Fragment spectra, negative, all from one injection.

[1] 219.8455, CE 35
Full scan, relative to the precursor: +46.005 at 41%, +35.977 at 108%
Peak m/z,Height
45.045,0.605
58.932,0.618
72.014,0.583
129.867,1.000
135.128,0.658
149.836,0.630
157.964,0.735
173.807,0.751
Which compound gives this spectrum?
Likely inorganic or metal-containing ion. It comes off at 6.2 min.

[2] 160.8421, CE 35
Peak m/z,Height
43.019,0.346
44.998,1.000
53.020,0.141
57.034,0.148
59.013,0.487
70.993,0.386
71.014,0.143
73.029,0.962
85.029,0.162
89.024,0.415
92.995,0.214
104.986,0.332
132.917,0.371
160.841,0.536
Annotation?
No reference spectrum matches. No formula scored well. The spectrum may be mixed. It comes off at 6.3 min.

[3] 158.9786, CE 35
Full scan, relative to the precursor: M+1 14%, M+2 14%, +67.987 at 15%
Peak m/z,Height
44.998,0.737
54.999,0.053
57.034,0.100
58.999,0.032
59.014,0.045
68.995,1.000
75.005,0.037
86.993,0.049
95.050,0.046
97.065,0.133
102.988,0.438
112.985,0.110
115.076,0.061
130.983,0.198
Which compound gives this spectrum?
Probably not a sample metabolite as such: magnesium adduct ion, MgC4H2NO3Na-. It comes off at 6.3 min.

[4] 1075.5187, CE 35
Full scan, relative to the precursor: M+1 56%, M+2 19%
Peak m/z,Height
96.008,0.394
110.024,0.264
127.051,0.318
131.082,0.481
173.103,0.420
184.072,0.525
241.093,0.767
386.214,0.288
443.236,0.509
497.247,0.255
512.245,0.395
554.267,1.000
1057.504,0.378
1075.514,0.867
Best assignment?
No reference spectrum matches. No formula scored well. Neutral losses: H2O to 1057.504. It comes off at 6.3 min.

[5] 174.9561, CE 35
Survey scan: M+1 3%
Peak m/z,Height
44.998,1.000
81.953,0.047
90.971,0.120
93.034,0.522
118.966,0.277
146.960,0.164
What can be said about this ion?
Likely inorganic or metal-containing ion. This scan alone may not settle the call. It comes off at 6.3 min.

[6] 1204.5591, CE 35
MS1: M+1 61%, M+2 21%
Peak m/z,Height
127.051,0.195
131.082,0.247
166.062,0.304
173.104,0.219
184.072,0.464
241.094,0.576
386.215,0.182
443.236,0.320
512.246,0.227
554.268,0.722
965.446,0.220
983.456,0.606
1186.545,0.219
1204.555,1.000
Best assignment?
Ion formula probably C51H78N15O19-. It comes off at 6.3 min.
Peak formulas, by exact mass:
  127.051 = C5H7N2O2-
  131.082 = C5H11N2O2-
  166.062 = C7H8N3O2-
  173.104 = C6H13N4O2-
  184.072 = C7H10N3O3-
  386.215 = C15H28N7O5-
  1186.545 = C51H76N15O18- (loss of H2O)
  1204.555 = C51H78N15O19- precursor

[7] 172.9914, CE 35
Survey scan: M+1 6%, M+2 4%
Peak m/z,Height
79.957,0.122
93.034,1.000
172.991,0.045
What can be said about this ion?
Likely formula C6H6O4S ([M-H]-, ion C6H5O4S-). It comes off at 6.3 min.
Chance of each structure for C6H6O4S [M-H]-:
  0.16 O-phenolsulfonic acid, O=S(=O)(O)c1ccccc1O
  0.12 Phenylsulfate, O=S(=O)(O)Oc1ccccc1
  0.07 Phenolsulfonic acid, O=S(=O)(O)c1ccc(O)cc1
  0.07 m-Phenolsulfonic acid, O=S(=O)(O)c1cccc(O)c1
  0.58 none of these
Peak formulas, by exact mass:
  93.034 = C6H5O- (loss of SO3)
  172.991 = C6H5O4S- precursor

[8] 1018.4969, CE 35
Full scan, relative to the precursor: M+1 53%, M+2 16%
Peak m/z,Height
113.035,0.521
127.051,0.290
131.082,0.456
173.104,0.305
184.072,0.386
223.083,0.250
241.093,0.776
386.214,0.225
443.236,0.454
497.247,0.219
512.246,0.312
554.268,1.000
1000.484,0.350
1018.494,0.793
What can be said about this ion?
Ion formula probably C44H68N13O15-. It comes off at 6.3 min.
Peak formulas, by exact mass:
  113.035 = C4H5N2O2-
  127.051 = C5H7N2O2-
  131.082 = C5H11N2O2-
  173.104 = C6H13N4O2-
  184.072 = C7H10N3O3-
  223.083 = C9H11N4O3-
  241.093 = C9H13N4O4-
  386.214 = C15H28N7O5-
  1018.494 = C44H68N13O15- precursor

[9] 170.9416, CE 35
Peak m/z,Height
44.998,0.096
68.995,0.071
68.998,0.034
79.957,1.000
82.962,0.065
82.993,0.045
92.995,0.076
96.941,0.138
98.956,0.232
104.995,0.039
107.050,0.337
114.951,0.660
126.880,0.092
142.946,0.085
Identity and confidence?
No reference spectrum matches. No formula scored well. The spectrum may be mixed. It comes off at 6.4 min.

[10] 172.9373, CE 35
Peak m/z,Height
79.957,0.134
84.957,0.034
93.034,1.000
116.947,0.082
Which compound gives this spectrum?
Likely inorganic or metal-containing ion. This scan alone may not settle the call. The spectrum may be mixed. It comes off at 6.4 min.

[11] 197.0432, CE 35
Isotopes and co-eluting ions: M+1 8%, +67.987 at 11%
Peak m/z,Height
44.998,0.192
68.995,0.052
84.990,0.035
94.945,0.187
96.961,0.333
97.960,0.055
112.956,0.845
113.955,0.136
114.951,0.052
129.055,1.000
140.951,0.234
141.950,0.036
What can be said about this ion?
Ion formula probably C7H10NaO5-. This ion alone may not settle the call. Much of the strong signal is not assigned to this ion. It comes off at 6.4 min.

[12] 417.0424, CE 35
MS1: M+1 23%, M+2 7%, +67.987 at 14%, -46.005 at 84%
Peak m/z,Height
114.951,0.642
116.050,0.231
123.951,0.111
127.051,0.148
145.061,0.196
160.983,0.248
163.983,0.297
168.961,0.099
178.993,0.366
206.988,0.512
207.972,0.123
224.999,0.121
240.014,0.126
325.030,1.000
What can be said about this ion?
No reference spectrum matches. No formula scored well. It comes off at 6.4 min.

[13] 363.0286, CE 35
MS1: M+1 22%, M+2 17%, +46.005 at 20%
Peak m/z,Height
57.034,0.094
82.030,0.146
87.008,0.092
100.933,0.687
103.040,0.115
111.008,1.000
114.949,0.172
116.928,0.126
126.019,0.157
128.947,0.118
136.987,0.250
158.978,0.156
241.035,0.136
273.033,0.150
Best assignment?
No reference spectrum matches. No formula scored well. It comes off at 6.4 min.

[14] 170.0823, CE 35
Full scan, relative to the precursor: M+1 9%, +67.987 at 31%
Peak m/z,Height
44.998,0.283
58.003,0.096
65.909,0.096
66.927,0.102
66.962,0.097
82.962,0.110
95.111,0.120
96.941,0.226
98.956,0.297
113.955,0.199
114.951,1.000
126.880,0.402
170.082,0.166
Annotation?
Ion formula C8H12NO3-; adduct and structure open. This ion alone may not settle the call. Much of the strong signal is not assigned to this ion. It comes off at 6.5 min.

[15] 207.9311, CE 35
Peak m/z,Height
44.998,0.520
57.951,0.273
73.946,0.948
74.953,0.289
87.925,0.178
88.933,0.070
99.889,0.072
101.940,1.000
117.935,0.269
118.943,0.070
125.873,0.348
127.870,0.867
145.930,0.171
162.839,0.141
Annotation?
Likely inorganic or metal-containing ion. It comes off at 6.5 min.

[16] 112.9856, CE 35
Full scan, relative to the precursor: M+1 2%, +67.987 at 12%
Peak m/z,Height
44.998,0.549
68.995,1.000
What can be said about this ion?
[M-H]- of C2HF3O2, probably Trifluoroacetic acid, O=C(O)C(F)(F)F. Class: Carboxylic acids and derivatives. It comes off at 6.5 min.
Chance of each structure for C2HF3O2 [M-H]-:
  0.81 Trifluoroacetic acid, O=C(O)C(F)(F)F
  0.19 none of these
Peak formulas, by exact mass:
  68.995 = CF3- (loss of CO2)

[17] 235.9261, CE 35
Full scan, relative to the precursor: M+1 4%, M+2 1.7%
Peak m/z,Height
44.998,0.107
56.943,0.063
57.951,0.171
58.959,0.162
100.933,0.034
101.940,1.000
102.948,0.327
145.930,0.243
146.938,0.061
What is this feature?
Likely inorganic or metal-containing ion. It comes off at 6.5 min.

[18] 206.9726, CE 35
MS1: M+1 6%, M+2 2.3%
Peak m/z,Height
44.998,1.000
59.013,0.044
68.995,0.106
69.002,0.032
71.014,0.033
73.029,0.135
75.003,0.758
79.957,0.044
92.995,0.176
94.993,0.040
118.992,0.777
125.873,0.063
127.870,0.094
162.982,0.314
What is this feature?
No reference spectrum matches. No formula scored well. Neutral losses: CO2 to 162.982. It comes off at 6.5 min.

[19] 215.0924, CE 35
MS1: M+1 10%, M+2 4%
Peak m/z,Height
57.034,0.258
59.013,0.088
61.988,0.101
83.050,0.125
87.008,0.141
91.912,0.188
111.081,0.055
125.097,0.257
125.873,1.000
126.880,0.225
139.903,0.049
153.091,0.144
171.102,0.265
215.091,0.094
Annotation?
Ion formula probably C10H15O5-. Much of the strong signal is not assigned to this ion. It comes off at 6.6 min.

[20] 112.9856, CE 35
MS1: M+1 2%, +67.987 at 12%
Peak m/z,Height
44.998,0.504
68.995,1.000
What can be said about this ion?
[M-H]- of C2HF3O2, probably Trifluoroacetic acid, O=C(O)C(F)(F)F. Class: Carboxylic acids and derivatives. It comes off at 6.6 min.
Chance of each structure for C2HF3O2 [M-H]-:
  0.81 Trifluoroacetic acid, O=C(O)C(F)(F)F
  0.19 none of these
Peak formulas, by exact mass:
  68.995 = CF3- (loss of CO2)

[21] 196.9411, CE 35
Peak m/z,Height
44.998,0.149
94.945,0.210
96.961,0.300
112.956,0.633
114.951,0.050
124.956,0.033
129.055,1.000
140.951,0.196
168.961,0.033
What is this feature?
Likely inorganic or metal-containing ion. The spectrum may be mixed. It comes off at 6.6 min.

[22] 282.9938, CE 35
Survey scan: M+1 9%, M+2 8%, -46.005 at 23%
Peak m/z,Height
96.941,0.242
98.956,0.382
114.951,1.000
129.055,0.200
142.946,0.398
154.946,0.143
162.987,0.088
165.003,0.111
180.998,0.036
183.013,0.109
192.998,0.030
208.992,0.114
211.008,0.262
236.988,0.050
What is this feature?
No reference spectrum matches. No formula scored well. Neutral losses: C2H2O3 to 208.992. It comes off at 6.6 min.

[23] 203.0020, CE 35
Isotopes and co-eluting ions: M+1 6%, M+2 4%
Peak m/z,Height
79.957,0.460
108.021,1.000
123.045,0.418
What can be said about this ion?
Likely formula C7H8O5S ([M-H]-, ion C7H7O5S-). Class: Organic sulfuric acids and derivatives. This scan alone may not settle the call. It comes off at 6.6 min.
Chance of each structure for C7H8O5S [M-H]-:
  0.11 2-Methoxyphenol sulfate, COc1ccccc1OS(=O)(=O)O
  0.03 3-Methoxyphenol sulfate, COc1cccc(OS(=O)(=O)O)c1
  0.86 none of these
Peak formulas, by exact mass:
  108.021 = C6H4O2-•
  123.045 = C7H7O2- (loss of SO3)

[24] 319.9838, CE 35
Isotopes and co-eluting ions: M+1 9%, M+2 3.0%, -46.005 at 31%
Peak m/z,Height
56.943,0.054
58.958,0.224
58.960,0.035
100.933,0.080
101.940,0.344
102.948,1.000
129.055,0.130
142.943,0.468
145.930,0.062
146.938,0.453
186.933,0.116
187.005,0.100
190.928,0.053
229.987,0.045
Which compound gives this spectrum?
Likely inorganic or metal-containing ion. It comes off at 6.6 min.

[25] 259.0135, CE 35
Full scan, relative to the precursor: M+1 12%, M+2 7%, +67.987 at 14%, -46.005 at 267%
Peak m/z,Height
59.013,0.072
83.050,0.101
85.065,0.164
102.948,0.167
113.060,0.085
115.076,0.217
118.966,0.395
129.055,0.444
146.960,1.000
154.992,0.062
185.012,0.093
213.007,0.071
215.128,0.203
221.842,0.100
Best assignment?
Likely inorganic or metal-containing ion. It comes off at 6.6 min.

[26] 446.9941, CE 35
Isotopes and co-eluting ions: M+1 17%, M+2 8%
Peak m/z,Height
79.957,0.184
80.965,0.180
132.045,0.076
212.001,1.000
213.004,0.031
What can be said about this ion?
Likely inorganic or metal-containing ion. This scan alone may not settle the call. It comes off at 6.6 min.

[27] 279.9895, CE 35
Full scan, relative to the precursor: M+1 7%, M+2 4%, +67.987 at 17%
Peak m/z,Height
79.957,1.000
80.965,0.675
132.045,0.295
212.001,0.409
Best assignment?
[M-H+HCOONa]- of C8H7NO4S, probably Indoxyl sulfate, O=S(=O)(O)Oc1c[nH]c2ccccc12. Class: Organic sulfuric acids and derivatives. This ion alone may not settle the call. It comes off at 6.6 min.
Peak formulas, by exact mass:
  80.965 = HO3S-
  132.045 = C8H6NO-
  212.001 = C8H6NO4S- (loss of CHNaO2)

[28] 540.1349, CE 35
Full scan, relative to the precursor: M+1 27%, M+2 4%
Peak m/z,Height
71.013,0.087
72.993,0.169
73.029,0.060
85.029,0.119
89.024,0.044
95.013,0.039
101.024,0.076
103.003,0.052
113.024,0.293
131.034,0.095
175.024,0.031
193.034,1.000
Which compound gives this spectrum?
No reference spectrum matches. Tentative formulas, best first: C23H26NO14-, score 0.41. It comes off at 6.7 min.

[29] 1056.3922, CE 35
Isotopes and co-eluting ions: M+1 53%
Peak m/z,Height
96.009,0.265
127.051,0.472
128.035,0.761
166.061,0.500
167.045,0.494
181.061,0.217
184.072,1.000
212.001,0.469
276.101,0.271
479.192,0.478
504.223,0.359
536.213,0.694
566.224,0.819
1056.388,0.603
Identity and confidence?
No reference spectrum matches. No formula scored well. It comes off at 6.7 min.

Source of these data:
Sample origin: Homo sapiens
Acquired on: Thermo Orbitrap Fusion Lumos Tribrid
This injection: time: day 28 after CAR T infusion; material: bone marrow serum; clinical group: leukemia, short-term responder to CD19 CAR T therapy; treatment: CD19 CAR T cell therapy; method: reversed-phase negative; outcome: Short term responders
Study: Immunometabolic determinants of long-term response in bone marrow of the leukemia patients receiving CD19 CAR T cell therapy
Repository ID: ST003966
